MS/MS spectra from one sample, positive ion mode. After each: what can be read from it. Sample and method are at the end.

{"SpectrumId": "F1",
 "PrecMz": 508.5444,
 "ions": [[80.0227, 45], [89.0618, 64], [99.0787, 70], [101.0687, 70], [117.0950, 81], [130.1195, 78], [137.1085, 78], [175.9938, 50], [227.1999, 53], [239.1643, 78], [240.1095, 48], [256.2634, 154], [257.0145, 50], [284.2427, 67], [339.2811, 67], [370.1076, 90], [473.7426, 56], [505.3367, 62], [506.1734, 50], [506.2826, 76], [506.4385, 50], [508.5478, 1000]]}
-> Best ion formula, uncertain: C34H70NO+. A better scan would help confirm this. tR 8.5 min.

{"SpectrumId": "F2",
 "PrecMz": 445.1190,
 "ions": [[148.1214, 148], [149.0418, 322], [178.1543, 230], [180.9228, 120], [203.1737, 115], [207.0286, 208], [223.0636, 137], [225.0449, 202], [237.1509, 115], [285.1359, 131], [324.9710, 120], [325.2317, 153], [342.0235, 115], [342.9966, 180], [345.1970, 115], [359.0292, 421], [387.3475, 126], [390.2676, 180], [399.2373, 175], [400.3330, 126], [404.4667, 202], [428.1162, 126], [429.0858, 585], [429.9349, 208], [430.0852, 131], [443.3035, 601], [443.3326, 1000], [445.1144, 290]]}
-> Best ion formula, uncertain: C20H26KN2O5S+. A better scan would help confirm this. tR 8.6 min.

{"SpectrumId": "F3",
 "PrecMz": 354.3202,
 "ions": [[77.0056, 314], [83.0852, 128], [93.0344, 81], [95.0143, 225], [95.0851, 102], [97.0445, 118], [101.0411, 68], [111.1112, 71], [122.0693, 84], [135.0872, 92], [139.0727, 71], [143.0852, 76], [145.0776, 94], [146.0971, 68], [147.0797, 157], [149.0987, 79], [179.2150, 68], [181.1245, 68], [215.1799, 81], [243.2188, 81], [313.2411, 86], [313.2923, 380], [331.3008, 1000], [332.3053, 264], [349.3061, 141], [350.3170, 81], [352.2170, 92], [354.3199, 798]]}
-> By mass alone: 146.0971 C10H12N+, 143.0852 C11H11+, 95.0851 C7H11+, 83.0852 C6H11+. tR 7.8 min.

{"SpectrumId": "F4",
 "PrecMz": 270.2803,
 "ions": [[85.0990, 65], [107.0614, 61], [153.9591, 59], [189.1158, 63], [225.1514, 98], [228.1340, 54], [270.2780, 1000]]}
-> Best ion formula, uncertain: C17H36NO+. A better scan would help confirm this. tR 7.6 min.

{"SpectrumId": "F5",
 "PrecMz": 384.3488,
 "ions": [[83.0823, 28], [93.0690, 36], [98.1061, 32], [109.1008, 28], [111.1114, 40], [121.0970, 31], [126.0958, 23], [139.1469, 23], [142.1217, 27], [150.1406, 37], [156.1395, 27], [170.1479, 30], [177.1729, 53], [194.1975, 31], [219.2143, 31], [220.2128, 36], [227.2228, 38], [235.2376, 33], [240.2381, 60], [254.2451, 73], [294.7988, 42], [303.3031, 78, "C22H39+ loss of CH7NO3"], [321.3136, 75, "C22H41O+ loss of CH5NO2"], [322.3159, 53], [327.8962, 24], [338.3432, 1000, "C22H44NO+ loss of CH2O2"], [339.3421, 113], [341.1810, 29]]}
-> Best ion formula, uncertain: C23H46NO3+. (p = 0.80). tR 7.7 min.

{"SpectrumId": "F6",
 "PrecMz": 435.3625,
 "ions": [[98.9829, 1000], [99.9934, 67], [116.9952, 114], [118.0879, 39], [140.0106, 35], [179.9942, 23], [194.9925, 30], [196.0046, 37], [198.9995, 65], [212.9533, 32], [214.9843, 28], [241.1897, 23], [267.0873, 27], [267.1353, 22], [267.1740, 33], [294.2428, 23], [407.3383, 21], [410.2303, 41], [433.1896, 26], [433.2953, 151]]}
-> Best ion formula, uncertain: C24H52O4P+. A better scan would help confirm this. tR 8.1 min.

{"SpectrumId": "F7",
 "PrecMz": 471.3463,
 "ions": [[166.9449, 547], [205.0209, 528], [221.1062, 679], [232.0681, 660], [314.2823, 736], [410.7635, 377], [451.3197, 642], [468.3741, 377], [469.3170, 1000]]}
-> Best ion formula, uncertain: C30H47O4+. This ion alone may not settle the call. tR 7.3 min.

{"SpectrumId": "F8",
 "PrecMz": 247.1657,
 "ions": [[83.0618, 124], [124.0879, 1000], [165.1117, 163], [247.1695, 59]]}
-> Best ion formula, uncertain: C12H19N6+. A better scan would help confirm this. tR 7.4 min.

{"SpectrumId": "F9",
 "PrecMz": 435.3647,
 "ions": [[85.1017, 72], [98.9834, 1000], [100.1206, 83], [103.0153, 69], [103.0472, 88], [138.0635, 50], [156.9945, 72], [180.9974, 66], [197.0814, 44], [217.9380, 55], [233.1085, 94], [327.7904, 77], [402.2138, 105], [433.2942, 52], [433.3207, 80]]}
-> Best ion formula, uncertain: C24H51O6+. A better scan would help confirm this. Some main peaks are unassigned, so the spectrum may be mixed. tR 7.4 min.

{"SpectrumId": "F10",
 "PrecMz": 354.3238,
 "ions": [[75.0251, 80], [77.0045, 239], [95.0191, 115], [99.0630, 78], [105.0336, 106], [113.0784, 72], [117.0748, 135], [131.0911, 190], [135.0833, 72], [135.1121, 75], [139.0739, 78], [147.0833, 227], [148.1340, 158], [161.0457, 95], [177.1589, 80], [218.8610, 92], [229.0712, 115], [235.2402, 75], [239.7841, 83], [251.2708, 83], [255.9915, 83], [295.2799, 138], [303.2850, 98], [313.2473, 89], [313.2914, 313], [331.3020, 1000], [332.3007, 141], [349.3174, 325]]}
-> By mass alone: 135.1121 C5H15N2O2+. tR 8.0 min.

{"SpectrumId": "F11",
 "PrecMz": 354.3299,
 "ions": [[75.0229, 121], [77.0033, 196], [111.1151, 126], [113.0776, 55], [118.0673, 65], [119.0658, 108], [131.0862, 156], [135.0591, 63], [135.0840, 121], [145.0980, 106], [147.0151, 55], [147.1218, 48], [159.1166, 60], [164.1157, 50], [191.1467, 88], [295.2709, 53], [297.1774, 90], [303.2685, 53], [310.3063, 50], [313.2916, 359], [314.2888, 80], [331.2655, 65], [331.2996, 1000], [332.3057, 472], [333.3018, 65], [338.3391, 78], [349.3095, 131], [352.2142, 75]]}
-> By mass alone: 131.0862 C10H11+. tR 7.3 min.

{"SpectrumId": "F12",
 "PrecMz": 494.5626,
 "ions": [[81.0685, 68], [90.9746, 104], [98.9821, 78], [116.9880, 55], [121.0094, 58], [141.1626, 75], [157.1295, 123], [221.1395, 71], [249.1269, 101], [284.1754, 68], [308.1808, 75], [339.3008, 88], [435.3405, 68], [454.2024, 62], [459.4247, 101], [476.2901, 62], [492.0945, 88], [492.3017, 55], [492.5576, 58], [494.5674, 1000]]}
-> Best ion formula, uncertain: C34H72N+. A better scan would help confirm this. tR 8.2 min.

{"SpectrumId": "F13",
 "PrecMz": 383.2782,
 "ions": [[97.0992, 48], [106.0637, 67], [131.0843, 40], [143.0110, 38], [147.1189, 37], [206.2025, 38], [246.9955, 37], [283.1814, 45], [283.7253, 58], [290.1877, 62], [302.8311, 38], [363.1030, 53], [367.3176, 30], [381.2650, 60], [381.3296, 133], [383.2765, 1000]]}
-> Best ion formula, uncertain: C22H39O5+. A better scan would help confirm this. tR 7.3 min.

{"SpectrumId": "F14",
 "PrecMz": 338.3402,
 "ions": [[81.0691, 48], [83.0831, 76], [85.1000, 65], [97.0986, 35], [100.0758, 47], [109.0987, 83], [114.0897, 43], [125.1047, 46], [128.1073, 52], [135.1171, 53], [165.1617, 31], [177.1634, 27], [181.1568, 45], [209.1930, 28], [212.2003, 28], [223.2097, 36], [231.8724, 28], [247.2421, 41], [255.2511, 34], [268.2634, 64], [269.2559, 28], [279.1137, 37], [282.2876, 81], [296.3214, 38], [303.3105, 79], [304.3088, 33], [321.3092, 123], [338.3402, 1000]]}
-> Best ion formula, uncertain: C22H44NO+. tR 8.4 min.

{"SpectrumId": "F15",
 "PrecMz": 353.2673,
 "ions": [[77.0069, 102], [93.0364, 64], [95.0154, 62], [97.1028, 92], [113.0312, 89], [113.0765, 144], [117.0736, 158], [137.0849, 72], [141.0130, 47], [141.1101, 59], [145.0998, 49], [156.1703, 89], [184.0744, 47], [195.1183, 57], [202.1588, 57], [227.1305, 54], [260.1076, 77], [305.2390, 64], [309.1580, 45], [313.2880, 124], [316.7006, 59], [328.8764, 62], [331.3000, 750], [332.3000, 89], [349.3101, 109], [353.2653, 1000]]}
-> Best ion formula, uncertain: C19H38NaO4+. This ion alone may not settle the call. Some main peaks are unassigned, so the spectrum may be mixed. tR 7.2 min.

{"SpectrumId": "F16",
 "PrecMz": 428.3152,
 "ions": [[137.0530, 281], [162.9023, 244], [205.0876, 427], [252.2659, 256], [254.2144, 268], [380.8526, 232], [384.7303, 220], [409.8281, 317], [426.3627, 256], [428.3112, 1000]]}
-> Best ion formula, uncertain: C27H42NO3+. A better scan would help confirm this. tR 7.4 min.

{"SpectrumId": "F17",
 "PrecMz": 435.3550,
 "ions": [[98.8613, 79], [98.9633, 51], [98.9834, 1000], [100.9864, 68], [116.9909, 111], [129.1138, 38], [161.1292, 60], [178.9977, 100], [205.0831, 60], [213.0039, 70], [221.8989, 68], [229.0020, 53], [247.0106, 85], [267.1689, 117, "C12H24N2NaO3+"], [299.0774, 36], [433.2568, 47], [433.2986, 103]]}
-> Best ion formula, uncertain: C24H48N2NaO3+. A better scan would help confirm this. (p = 0.64). tR 8.0 min.
Possible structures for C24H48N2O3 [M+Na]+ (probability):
- 2-amino-6-(octadecanoylamino)hexanoic acid, CCCCCCCCCCCCCCCCCC(=O)NCCCCC(N)C(=O)O, p=30%
- none of these, p=70%

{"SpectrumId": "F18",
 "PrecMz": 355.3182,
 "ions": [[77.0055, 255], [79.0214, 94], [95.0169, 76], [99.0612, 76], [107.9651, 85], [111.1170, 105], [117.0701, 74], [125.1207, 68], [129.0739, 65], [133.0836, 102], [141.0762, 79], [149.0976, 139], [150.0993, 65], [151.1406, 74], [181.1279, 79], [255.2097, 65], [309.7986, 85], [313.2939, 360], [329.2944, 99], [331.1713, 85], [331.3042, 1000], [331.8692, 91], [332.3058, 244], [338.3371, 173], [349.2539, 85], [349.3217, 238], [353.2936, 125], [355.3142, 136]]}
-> By mass alone: 141.0762 C5H9N4O+, 117.0701 C9H9+, 111.1170 C8H15+. tR 7.5 min.

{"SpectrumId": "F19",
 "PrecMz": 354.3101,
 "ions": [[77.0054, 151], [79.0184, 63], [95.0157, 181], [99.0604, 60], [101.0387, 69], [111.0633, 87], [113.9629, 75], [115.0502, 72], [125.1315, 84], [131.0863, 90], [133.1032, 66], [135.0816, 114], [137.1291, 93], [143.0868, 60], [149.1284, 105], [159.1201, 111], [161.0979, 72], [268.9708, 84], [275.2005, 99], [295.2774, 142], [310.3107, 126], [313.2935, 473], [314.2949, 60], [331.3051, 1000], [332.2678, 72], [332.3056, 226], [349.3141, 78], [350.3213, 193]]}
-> By mass alone: 125.1315 C9H17+, 101.0387 C8H5+, 79.0184 C5H3O+. tR 8.0 min.

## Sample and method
Instrument: maXis
Study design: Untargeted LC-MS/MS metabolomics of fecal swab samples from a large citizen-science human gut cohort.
Sample metadata: run type: blank
Project: AmericanGut3K dataset
Keywords: Fecal
MassIVE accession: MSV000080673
